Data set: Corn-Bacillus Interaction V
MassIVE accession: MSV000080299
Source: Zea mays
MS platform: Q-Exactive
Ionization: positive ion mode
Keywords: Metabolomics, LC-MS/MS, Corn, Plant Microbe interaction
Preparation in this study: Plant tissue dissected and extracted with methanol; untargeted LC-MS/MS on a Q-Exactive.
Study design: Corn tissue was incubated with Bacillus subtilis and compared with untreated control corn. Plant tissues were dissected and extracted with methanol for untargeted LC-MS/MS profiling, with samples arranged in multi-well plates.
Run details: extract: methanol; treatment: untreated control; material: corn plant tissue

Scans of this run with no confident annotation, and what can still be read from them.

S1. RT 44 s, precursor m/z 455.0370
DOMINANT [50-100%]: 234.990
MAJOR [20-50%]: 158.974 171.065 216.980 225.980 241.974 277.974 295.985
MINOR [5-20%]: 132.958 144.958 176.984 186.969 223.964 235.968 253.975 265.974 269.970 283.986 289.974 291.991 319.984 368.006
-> Reads as inorganic or metal-containing ion.

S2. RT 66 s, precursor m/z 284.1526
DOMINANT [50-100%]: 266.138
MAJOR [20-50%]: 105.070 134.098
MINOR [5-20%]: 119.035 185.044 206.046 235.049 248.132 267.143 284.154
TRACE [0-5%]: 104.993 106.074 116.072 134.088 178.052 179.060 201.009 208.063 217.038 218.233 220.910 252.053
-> Losses from the precursor: 2 H2O to 248.132. Fragments with one fitting formula: 105.070 C8H9+.

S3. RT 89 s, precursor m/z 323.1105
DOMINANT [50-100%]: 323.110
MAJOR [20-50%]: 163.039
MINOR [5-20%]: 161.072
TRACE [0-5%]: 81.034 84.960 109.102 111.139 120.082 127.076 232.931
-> Best ion formula, uncertain: C14H20NaO7+. Another ion of the same compound would help confirm this.
Assigned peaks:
  81.034: C5H5O+
  127.076: C7H11O2+
  163.039: C9H7O3+
  323.110: C14H20NaO7+ precursor

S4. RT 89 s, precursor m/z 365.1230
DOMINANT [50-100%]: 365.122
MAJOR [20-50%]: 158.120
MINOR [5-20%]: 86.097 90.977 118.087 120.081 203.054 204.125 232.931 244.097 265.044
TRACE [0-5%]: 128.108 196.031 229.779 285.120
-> Fragments with one fitting formula: 120.081 C8H10N+, 118.087 C5H12NO2+, 86.097 C5H12N+. Commonly read as 120.081 (phenylalanine immonium), 86.097 (leucine or isoleucine immonium), though other structures fit.

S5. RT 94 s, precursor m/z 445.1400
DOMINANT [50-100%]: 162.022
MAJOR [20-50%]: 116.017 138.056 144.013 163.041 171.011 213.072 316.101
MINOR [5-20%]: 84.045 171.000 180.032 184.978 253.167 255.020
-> Fragments with one fitting formula: 138.056 C7H8NO2+, 84.045 C4H6NO+.

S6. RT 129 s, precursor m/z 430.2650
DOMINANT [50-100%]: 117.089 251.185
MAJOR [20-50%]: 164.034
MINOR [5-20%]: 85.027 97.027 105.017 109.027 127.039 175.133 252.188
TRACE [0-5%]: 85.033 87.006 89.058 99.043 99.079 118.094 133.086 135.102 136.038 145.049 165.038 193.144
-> The ion is C18H40NO10+. Class: Organooxygen compounds. A better scan would help confirm this.
Assigned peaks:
  127.039: C6H7O3+
  135.102: C6H15O3+
  145.049: C6H9O4+
  164.034: C8H6NO3+
  175.133: C9H19O3+
  251.185: C12H27O5+

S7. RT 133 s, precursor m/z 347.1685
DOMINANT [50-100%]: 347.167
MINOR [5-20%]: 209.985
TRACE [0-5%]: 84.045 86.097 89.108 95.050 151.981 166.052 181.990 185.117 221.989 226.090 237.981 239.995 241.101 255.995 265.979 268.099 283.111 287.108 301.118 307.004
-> Fragments with one fitting formula: 95.050 C6H7O+, 89.108 C4H13N2+, 86.097 C5H12N+, 84.045 C4H6NO+.

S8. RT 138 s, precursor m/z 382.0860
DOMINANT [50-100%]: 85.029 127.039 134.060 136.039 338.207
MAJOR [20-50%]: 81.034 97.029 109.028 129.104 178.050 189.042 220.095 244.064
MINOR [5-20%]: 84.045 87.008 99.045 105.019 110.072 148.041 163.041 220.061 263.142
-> Fragments with one fitting formula: 99.045 C5H7O2+, 87.008 C3H3O3+, 85.029 C4H5O2+, 81.034 C5H5O+.

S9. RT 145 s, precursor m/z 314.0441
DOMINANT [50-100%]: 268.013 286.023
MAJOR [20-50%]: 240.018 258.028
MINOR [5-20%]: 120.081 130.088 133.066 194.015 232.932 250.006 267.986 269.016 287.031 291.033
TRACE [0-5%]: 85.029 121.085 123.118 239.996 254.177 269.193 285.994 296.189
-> Fragments with one fitting formula: 120.081 C8H10N+. Commonly read as 120.081 (phenylalanine immonium), though other structures fit. Formula candidates: C12H13NO7P+ (52% of fragment height).

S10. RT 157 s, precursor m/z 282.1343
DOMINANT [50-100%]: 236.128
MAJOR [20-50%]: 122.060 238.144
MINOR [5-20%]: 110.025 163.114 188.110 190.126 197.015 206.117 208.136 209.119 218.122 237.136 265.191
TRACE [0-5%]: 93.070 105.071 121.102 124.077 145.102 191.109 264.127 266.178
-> Losses from the precursor: CO2 to 238.144, CH2O2 to 236.128. Formula candidates: C14H20NO5+ (41% of fragment height). Top candidate: [M+H]+ of C14H19NO5. If C14H20NO5+: peaks explained: 238.144 C13H20NO3+, 236.128 C13H18NO3+, 206.117 C12H16NO2+, 145.102 C11H13+, 122.060 C7H8NO+, 105.071 C8H9+, 93.070 C7H9+.

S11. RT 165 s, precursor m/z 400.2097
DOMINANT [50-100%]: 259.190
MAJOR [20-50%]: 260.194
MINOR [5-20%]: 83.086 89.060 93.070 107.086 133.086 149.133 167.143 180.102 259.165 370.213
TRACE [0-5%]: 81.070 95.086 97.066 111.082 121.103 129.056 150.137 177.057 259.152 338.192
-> Losses from the precursor: C2H8NO4P to 259.190. Fragments with one fitting formula: 149.133 C11H17+, 133.086 C6H13O3+, 107.086 C8H11+, 93.070 C7H9+, 89.060 C4H9O2+, 83.086 C6H11+.

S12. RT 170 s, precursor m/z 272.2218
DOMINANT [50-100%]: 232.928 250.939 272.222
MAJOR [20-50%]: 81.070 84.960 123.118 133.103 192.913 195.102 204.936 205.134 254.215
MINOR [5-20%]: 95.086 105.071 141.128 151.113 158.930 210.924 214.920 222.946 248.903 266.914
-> The ion is C15H30NO3+. Some main peaks are unassigned, so the spectrum may be mixed.

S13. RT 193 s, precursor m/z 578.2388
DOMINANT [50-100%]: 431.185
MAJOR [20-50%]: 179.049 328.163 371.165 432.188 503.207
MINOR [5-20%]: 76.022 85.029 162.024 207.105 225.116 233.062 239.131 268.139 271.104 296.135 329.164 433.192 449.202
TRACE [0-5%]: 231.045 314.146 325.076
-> Losses from the precursor: C2H5NO2 to 503.207. Fragments with one fitting formula: 85.029 C4H5O2+.

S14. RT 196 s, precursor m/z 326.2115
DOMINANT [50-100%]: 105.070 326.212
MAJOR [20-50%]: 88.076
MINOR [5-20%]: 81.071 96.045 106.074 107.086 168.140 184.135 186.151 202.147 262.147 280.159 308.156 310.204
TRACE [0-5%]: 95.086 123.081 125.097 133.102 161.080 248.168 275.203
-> Ion C21H28NO2+, likely [M+H]+ of C21H27NO2; structure open.
Assigned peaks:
  81.071: C6H9+
  88.076: C4H10NO+
  95.086: C7H11+
  96.045: C5H6NO+
  105.070: C8H9+
  107.086: C8H11+
  123.081: C8H11O+
  125.097: C8H13O+
  133.102: C10H13+
  326.212: C21H28NO2+ precursor

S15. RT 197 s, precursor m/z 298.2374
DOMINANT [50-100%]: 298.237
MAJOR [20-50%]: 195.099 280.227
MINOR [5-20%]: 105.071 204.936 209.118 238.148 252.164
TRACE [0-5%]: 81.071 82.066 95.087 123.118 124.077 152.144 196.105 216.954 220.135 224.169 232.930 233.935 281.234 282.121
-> The ion is C17H32NO3+. A better scan would help confirm this.

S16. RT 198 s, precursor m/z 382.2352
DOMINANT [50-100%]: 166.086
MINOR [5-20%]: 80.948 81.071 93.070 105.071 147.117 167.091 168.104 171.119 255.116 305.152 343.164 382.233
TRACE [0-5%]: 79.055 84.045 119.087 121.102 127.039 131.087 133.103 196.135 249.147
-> Fragments with one fitting formula: 147.117 C11H15+, 105.071 C8H9+, 93.070 C7H9+, 81.071 C6H9+.

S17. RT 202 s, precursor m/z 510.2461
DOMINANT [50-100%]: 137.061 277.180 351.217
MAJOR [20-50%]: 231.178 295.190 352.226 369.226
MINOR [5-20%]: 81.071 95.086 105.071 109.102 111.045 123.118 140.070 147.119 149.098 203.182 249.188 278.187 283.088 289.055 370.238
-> Losses from the precursor: C2H8NO4P to 369.226. Fragments with one fitting formula: 105.071 C8H9+, 95.086 C7H11+, 81.071 C6H9+.

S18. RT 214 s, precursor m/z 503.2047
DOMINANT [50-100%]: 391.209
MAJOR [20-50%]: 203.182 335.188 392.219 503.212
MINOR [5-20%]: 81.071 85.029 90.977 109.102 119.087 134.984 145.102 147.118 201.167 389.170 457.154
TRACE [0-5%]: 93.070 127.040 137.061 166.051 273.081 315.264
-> Fragments with one fitting formula: 109.102 C8H13+, 85.029 C4H5O2+, 81.071 C6H9+.

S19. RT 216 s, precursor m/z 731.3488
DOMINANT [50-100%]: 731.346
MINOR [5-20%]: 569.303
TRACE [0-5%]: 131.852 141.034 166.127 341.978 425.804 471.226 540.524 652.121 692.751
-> Best ion formula, uncertain: C33H56NaO16+. Another ion of the same compound would help confirm this.

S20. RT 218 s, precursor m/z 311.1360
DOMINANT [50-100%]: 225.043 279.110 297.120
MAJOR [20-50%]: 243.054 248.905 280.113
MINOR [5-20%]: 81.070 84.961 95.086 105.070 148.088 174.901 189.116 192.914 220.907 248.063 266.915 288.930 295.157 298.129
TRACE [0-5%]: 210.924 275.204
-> Losses from the precursor: CH4O to 279.110. Fragments with one fitting formula: 105.070 C8H9+, 95.086 C7H11+, 81.070 C6H9+.

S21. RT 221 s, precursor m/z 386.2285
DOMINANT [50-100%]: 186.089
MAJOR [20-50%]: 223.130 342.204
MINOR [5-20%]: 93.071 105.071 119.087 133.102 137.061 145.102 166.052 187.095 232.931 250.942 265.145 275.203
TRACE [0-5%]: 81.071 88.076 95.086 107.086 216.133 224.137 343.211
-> Fragments with one fitting formula: 133.102 C10H13+, 105.071 C8H9+, 93.071 C7H9+.

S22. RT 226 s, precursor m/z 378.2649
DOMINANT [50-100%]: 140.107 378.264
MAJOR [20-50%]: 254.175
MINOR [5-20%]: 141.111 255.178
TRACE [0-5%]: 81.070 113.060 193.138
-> Best ion formula, uncertain: C22H36NO4+.
Assigned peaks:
  140.107: C8H14NO+
  254.175: C14H24NO3+
  378.264: C22H36NO4+ precursor
